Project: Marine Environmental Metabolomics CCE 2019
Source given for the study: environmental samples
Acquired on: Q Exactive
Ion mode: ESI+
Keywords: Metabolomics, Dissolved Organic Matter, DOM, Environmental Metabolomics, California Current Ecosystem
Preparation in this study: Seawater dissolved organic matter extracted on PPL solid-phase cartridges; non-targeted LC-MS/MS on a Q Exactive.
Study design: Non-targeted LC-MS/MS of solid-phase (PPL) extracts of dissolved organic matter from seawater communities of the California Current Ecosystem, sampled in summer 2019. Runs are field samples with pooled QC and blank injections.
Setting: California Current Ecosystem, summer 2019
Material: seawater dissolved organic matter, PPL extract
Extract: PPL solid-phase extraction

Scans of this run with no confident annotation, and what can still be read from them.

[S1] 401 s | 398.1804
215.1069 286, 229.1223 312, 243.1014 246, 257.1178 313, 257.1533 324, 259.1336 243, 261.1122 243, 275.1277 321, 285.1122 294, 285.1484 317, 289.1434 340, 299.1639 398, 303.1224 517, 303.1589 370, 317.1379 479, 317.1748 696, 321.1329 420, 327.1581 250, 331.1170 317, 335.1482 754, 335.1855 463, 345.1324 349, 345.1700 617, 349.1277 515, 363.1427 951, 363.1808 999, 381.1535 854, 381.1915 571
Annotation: Ion C19H28NO8+, likely [M+NH4]+ of C19H24O8; structure open.

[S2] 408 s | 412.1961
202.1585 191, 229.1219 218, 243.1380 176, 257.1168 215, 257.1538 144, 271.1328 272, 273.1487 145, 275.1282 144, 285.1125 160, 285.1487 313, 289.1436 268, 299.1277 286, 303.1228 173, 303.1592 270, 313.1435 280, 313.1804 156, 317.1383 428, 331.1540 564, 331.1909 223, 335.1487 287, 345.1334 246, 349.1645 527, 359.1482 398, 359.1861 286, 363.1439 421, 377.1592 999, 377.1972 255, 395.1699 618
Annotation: Ion C20H30NO8+, likely [M+NH4]+ of C20H26O8; structure open. A better scan would help confirm this.
Peak formulas, by exact mass: 202.1585 C14H20N+; 229.1219 C15H17O2+; 243.1380 C16H19O2+; 257.1538 C17H21O2+; 271.1328 C17H19O3+; 273.1487 C17H21O3+; 275.1282 C16H19O4+; 285.1125 C17H17O4+; 285.1487 C18H21O3+; 289.1436 C17H21O4+; 299.1277 C18H19O4+; 303.1228 C17H19O5+; 303.1592 C18H23O4+; 313.1435 C19H21O4+; 317.1383 C18H21O5+; 331.1540 C19H23O5+; 335.1487 C18H23O6+; 345.1334 C19H21O6+; 349.1645 C19H25O6+; 363.1439 C19H23O7+; 377.1592 C20H25O7+; 395.1699 C20H27O8+

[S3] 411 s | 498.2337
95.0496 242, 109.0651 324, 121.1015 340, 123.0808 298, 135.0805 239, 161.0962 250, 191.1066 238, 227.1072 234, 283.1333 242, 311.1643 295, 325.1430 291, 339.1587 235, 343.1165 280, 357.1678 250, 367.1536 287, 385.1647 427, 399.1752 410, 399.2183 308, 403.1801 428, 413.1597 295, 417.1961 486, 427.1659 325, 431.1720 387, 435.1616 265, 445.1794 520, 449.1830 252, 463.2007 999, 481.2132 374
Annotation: Ion C24H36NO10+, likely [M+NH4]+ of C24H32O10; structure open.
Peak formulas, by exact mass: 95.0496 C6H7O+; 109.0651 C7H9O+; 121.1015 C9H13+; 123.0808 C8H11O+; 135.0805 C9H11O+; 161.0962 C11H13O+; 191.1066 C12H15O2+; 227.1072 C15H15O2+; 339.1587 C21H23O4+; 367.1536 C22H23O5+; 385.1647 C22H25O6+; 413.1597 C23H25O7+; 431.1720 C23H27O8+; 449.1830 C23H29O9+

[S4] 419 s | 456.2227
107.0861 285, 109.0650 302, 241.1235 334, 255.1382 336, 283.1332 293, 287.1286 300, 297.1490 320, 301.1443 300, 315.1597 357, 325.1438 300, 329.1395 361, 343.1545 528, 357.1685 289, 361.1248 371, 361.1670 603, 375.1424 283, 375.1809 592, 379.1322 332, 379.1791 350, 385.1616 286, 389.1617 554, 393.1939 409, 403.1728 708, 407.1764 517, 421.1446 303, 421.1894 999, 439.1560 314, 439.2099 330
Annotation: The ion is C22H34NO9+. A better scan would help confirm this.

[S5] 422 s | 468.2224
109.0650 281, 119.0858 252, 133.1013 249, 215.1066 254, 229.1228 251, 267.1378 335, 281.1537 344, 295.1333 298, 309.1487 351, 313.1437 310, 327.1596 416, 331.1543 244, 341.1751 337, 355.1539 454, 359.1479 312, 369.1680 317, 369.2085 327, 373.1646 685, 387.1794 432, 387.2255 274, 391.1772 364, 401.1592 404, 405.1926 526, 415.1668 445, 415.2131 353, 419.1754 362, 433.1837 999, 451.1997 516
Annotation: Ion C23H34NO9+, likely [M+NH4]+ of C23H30O9; structure open.
Peak formulas, by exact mass: 109.0650 C7H9O+; 119.0858 C9H11+; 133.1013 C10H13+; 215.1066 C14H15O2+; 229.1228 C15H17O2+; 309.1487 C20H21O3+; 327.1596 C20H23O4+; 331.1543 C19H23O5+; 341.1751 C21H25O4+; 355.1539 C21H23O5+; 373.1646 C21H25O6+; 391.1772 C21H27O7+; 401.1592 C22H25O7+; 405.1926 C22H29O7+

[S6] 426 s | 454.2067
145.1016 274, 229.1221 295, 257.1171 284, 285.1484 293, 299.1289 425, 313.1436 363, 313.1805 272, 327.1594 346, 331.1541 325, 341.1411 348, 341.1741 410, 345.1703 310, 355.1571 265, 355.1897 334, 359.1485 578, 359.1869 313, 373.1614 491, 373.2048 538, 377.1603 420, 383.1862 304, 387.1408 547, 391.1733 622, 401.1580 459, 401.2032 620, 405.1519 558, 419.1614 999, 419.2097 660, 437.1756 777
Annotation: The ion is C22H32NO9+. A better scan would help confirm this.

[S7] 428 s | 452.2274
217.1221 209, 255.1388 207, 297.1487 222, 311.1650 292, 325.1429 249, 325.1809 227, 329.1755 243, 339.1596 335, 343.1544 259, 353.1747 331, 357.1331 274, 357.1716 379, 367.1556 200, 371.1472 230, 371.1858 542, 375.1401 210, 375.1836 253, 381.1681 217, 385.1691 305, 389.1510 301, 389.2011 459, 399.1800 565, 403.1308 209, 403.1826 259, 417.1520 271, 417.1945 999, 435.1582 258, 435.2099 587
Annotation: Ion C23H34NO8+, likely [M+NH4]+ of C23H30O8; structure open.
Peak formulas, by exact mass: 217.1221 C14H17O2+; 255.1388 C17H19O2+; 311.1650 C20H23O3+; 325.1809 C21H25O3+; 329.1755 C20H25O4+; 339.1596 C21H23O4+; 343.1544 C20H23O5+; 353.1747 C22H25O4+; 357.1331 C20H21O6+; 357.1716 C21H25O5+; 367.1556 C22H23O5+; 371.1858 C22H27O5+; 399.1800 C23H27O6+

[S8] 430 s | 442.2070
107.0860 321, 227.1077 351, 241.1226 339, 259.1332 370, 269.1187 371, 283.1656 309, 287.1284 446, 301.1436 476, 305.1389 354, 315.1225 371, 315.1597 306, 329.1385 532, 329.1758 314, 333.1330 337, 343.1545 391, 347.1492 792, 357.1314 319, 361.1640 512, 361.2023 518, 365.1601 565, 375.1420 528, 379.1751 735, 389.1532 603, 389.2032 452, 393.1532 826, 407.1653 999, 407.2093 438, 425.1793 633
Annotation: Ion C21H32NO9+, likely [M+NH4]+ of C21H28O9; structure open.
Peak formulas, by exact mass: 107.0860 C8H11+; 227.1077 C15H15O2+; 241.1226 C16H17O2+; 259.1332 C16H19O3+; 301.1436 C18H21O4+; 305.1389 C17H21O5+; 315.1225 C18H19O5+; 315.1597 C19H23O4+; 329.1385 C19H21O5+; 329.1758 C20H25O4+; 333.1330 C18H21O6+; 343.1545 C20H23O5+; 347.1492 C19H23O6+; 365.1601 C19H25O7+; 379.1751 C20H27O7+

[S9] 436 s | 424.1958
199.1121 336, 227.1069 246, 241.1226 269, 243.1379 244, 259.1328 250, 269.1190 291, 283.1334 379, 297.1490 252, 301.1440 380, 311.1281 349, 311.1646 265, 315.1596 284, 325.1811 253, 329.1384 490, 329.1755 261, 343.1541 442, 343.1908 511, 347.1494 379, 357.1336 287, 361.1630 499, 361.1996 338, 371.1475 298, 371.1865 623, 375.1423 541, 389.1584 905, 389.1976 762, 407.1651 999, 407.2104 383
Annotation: Ion C21H30NO8+, likely [M+NH4]+ of C21H26O8; structure open. A better scan would help confirm this.
Peak formulas, by exact mass: 199.1121 C14H15O+; 227.1069 C15H15O2+; 241.1226 C16H17O2+; 243.1379 C16H19O2+; 259.1328 C16H19O3+; 283.1334 C18H19O3+; 297.1490 C19H21O3+; 301.1440 C18H21O4+; 311.1281 C19H19O4+; 311.1646 C20H23O3+; 315.1596 C19H23O4+; 329.1384 C19H21O5+; 329.1755 C20H25O4+; 343.1541 C20H23O5+; 347.1494 C19H23O6+; 357.1336 C20H21O6+

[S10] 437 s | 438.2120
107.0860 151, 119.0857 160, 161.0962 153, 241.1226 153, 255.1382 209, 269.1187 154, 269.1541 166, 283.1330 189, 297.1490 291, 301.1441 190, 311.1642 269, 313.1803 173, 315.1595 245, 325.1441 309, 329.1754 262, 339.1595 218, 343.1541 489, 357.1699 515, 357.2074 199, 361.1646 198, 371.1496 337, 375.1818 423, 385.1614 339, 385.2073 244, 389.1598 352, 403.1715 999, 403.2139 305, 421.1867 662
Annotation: Ion C22H32NO8+, likely [M+NH4]+ of C22H28O8; structure open. Class: Prenol lipids.
Peak formulas, by exact mass: 107.0860 C8H11+; 119.0857 C9H11+; 161.0962 C11H13O+; 241.1226 C16H17O2+; 255.1382 C17H19O2+; 269.1541 C18H21O2+; 297.1490 C19H21O3+; 301.1441 C18H21O4+; 311.1642 C20H23O3+; 313.1803 C20H25O3+; 315.1595 C19H23O4+; 325.1441 C20H21O4+; 329.1754 C20H25O4+; 339.1595 C21H23O4+; 343.1541 C20H23O5+; 357.1699 C21H25O5+; 361.1646 C20H25O6+; 371.1496 C21H23O6+; 375.1818 C21H27O6+; 389.1598 C21H25O7+; 421.1867 C22H29O8+

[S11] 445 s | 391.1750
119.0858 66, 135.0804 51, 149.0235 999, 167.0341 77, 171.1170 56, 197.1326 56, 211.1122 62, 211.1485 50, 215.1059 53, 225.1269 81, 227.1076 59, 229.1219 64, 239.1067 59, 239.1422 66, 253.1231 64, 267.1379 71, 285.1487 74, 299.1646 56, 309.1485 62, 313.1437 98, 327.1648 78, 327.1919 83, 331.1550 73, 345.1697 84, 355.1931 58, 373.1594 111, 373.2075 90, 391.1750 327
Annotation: Ion C21H27O7+, likely [M+H]+ of C21H26O7; structure open.
Peak formulas, by exact mass: 119.0858 C9H11+; 135.0804 C9H11O+; 149.0235 C8H5O3+; 167.0341 C8H7O4+; 171.1170 C13H15+; 197.1326 C15H17+; 211.1122 C15H15O+; 211.1485 C16H19+; 227.1076 C15H15O2+; 229.1219 C15H17O2+; 239.1067 C16H15O2+; 253.1231 C17H17O2+; 267.1379 C18H19O2+; 285.1487 C18H21O3+; 299.1646 C19H23O3+; 309.1485 C20H21O3+; 313.1437 C19H21O4+; 331.1550 C19H23O5+; 345.1697 C20H25O5+; 391.1750 C21H27O7+ (precursor)
Possible structures for C21H26O7 [M+H]+ (probability): Salvinorin B, COC(=O)C1CC(O)C(=O)C2C1(C)CCC1C(=O)OC(c3ccoc3)CC12C, p=0.24; C=C1CC23CC1(O)CCC2C12C=COC(O1)C(C)(C(=O)OC)C2C3C(=O)OC, p=0.10; CCOC(=O)C1CC(O)CC2C1C1CC3(OC(c4ccoc4)CC23C)C(=O)O1, p=0.06; not listed, p=0.60

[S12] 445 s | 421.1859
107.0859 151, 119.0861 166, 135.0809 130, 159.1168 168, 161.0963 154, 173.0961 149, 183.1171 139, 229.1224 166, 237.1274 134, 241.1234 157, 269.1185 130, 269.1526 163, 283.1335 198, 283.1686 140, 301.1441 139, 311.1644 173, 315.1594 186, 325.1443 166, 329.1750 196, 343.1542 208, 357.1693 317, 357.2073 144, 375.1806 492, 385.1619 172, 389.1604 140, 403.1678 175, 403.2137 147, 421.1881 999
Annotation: Ion C22H29O8+, likely [M+H]+ of C22H28O8; structure open.
Peak formulas, by exact mass: 107.0859 C8H11+; 119.0861 C9H11+; 135.0809 C9H11O+; 159.1168 C12H15+; 161.0963 C11H13O+; 183.1171 C14H15+; 229.1224 C15H17O2+; 237.1274 C17H17O+; 241.1234 C16H17O2+; 269.1185 C17H17O3+; 283.1335 C18H19O3+; 301.1441 C18H21O4+; 311.1644 C20H23O3+; 315.1594 C19H23O4+; 325.1443 C20H21O4+; 329.1750 C20H25O4+; 343.1542 C20H23O5+; 357.1693 C21H25O5+; 375.1806 C21H27O6+; 389.1604 C21H25O7+; 421.1881 C22H29O8+ (precursor)

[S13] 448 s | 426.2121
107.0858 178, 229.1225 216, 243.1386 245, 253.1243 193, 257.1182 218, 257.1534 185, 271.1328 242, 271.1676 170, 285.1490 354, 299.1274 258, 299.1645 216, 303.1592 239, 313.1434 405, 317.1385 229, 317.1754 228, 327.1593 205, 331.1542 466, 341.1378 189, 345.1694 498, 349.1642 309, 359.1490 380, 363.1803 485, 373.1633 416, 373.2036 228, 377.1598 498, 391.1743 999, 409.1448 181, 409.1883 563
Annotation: Ion C21H32NO8+, likely [M+NH4]+ of C21H28O8; structure open.
Peak formulas, by exact mass: 107.0858 C8H11+; 229.1225 C15H17O2+; 243.1386 C16H19O2+; 257.1534 C17H21O2+; 285.1490 C18H21O3+; 299.1274 C18H19O4+; 299.1645 C19H23O3+; 303.1592 C18H23O4+; 313.1434 C19H21O4+; 317.1385 C18H21O5+; 317.1754 C19H25O4+; 327.1593 C20H23O4+; 331.1542 C19H23O5+; 345.1694 C20H25O5+; 349.1642 C19H25O6+; 359.1490 C20H23O6+; 363.1803 C20H27O6+; 377.1598 C20H25O7+; 409.1883 C21H29O8+

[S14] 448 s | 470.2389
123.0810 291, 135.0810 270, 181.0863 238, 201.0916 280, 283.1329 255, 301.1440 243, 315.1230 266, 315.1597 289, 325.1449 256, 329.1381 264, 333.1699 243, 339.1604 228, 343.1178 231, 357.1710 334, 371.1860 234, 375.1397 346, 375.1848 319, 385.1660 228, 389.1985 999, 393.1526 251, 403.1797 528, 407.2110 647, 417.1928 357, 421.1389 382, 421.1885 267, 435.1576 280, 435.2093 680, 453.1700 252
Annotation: Best ion formula, uncertain: C23H36NO9+.

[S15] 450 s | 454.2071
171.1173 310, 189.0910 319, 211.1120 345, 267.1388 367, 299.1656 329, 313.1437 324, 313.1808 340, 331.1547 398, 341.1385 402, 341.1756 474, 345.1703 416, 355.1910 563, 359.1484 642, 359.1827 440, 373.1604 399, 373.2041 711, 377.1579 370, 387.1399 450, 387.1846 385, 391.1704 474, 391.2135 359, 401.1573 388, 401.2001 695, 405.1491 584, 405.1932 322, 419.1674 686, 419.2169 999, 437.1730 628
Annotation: Ion C22H32NO9+, likely [M+NH4]+ of C22H28O9; structure open.

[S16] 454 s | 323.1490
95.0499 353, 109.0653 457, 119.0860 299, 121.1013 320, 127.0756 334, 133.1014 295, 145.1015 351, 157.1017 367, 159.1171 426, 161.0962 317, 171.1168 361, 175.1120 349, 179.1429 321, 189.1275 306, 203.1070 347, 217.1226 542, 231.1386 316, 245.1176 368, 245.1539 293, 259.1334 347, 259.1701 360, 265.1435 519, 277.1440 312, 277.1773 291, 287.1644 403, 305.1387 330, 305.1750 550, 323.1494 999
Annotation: Ion C17H23O6+, likely [M+H]+ of C17H22O6; structure open.
Peak formulas, by exact mass: 95.0499 C6H7O+; 109.0653 C7H9O+; 119.0860 C9H11+; 121.1013 C9H13+; 127.0756 C7H11O2+; 133.1014 C10H13+; 145.1015 C11H13+; 159.1171 C12H15+; 161.0962 C11H13O+; 171.1168 C13H15+; 175.1120 C12H15O+; 179.1429 C12H19O+; 189.1275 C13H17O+; 203.1070 C13H15O2+; 217.1226 C14H17O2+; 231.1386 C15H19O2+; 245.1176 C15H17O3+; 245.1539 C16H21O2+; 259.1334 C16H19O3+; 265.1435 C15H21O4+; 277.1440 C16H21O4+; 305.1387 C17H21O5+; 323.1494 C17H23O6+ (precursor)

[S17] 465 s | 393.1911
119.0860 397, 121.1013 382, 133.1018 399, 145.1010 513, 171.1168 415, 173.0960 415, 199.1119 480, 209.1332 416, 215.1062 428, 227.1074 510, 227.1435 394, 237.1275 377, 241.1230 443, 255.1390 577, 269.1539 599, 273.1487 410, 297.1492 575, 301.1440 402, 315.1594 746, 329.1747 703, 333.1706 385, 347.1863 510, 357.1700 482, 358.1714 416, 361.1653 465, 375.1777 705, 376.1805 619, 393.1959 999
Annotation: Ion C21H29O7+, likely [M+H]+ of C21H28O7; structure open.
Peak formulas, by exact mass: 119.0860 C9H11+; 121.1013 C9H13+; 133.1018 C10H13+; 145.1010 C11H13+; 171.1168 C13H15+; 199.1119 C14H15O+; 209.1332 C16H17+; 227.1074 C15H15O2+; 227.1435 C16H19O+; 241.1230 C16H17O2+; 255.1390 C17H19O2+; 269.1539 C18H21O2+; 273.1487 C17H21O3+; 297.1492 C19H21O3+; 301.1440 C18H21O4+; 315.1594 C19H23O4+; 329.1747 C20H25O4+; 333.1706 C19H25O5+; 347.1863 C20H27O5+; 357.1700 C21H25O5+; 361.1653 C20H25O6+; 393.1959 C21H29O7+ (precursor)

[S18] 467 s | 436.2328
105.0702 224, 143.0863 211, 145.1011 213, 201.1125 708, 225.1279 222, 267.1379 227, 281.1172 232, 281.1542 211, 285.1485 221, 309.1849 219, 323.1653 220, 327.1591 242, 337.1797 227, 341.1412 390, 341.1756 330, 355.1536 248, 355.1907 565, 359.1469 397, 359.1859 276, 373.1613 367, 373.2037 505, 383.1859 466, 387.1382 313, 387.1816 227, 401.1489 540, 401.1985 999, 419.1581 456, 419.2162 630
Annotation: Ion C23H34NO7+, likely [M+NH4]+ of C23H30O7; structure open.
Peak formulas, by exact mass: 105.0702 C8H9+; 143.0863 C11H11+; 145.1011 C11H13+; 201.1125 C10H17O4+; 225.1279 C16H17O+; 285.1485 C18H21O3+; 309.1849 C21H25O2+; 323.1653 C21H23O3+; 327.1591 C20H23O4+; 337.1797 C22H25O3+; 341.1756 C21H25O4+; 355.1536 C21H23O5+; 355.1907 C22H27O4+; 359.1859 C21H27O5+; 383.1859 C23H27O5+; 387.1816 C22H27O6+

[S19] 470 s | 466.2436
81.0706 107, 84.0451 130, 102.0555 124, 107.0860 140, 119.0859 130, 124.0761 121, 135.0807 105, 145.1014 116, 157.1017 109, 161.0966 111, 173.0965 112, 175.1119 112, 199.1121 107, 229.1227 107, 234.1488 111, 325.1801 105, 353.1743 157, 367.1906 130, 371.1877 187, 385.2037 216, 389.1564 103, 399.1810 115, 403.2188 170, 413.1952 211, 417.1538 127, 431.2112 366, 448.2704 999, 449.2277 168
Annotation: Ion C24H36NO8+, likely [M+NH4]+ of C24H32O8; structure open.
